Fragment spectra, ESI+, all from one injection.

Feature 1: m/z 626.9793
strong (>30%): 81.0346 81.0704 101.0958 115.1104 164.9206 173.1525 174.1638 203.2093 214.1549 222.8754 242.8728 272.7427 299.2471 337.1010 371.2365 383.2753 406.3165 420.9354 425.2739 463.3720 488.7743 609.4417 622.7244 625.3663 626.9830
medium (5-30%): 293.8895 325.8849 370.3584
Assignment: Small ions: 81.0704 C6H9+, 81.0346 C5H5O+. No formula scored well. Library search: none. Observed at 9.4 min.

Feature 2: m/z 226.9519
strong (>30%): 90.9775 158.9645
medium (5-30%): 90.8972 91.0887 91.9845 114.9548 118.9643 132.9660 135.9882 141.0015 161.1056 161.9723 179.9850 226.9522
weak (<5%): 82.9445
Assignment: Likely inorganic or metal-containing ion. Observed at 9.5 min.

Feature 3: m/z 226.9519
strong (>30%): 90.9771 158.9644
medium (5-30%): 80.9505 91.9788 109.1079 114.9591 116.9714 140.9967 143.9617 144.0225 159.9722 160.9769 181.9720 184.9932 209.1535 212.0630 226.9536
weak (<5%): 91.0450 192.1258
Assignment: Likely inorganic or metal-containing ion. Observed at 9.7 min.

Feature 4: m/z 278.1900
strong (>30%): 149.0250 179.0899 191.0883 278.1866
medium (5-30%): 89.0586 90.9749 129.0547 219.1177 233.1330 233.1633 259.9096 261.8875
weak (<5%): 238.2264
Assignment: Mass differences fit C2H7N to 233.1330, C3H9N to 219.1177. Small ions: 89.0586 C4H9O2+. No formula scored well. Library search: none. Observed at 9.4 min.

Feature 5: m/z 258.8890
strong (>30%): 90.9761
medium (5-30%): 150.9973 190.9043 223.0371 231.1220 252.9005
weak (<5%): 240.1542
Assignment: Likely inorganic or metal-containing ion. A better scan would help confirm this. Observed at 9.6 min.

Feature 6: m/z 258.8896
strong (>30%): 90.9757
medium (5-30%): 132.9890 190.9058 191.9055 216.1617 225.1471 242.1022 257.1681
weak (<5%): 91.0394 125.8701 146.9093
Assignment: Tentative composition C7H3Cl4O2+. A better scan would help confirm this. Much of the strong signal is not assigned to this ion. Observed at 9.7 min.

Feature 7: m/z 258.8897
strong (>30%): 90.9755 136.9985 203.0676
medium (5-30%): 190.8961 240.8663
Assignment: Tentative composition C7H3Cl4O2+. A better scan would help confirm this. Much of the strong signal is not assigned to this ion. Observed at 9.7 min.

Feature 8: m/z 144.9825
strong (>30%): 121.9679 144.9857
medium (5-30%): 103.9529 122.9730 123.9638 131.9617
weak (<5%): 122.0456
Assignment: Tentative composition C5H2N2NaS+. A better scan would help confirm this. Much of the strong signal is not assigned to this ion. Observed at 9.3 min.

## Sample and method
Source: Homo sapiens
MS platform: maXis
Study design: Skin swabs from healthy volunteers were collected weekly over 9 weeks while beauty product use was stopped, then a set of common products was applied, then normal routines resumed. The study asks how personal care products change skin chemistry and how long their ingredients persist.
Clinical group: healthy
Material: skin swab, Face
Treatment: personal products resumed
Time: week 9
Method: C18 positive ESI, maXis Q-TOF
Dataset: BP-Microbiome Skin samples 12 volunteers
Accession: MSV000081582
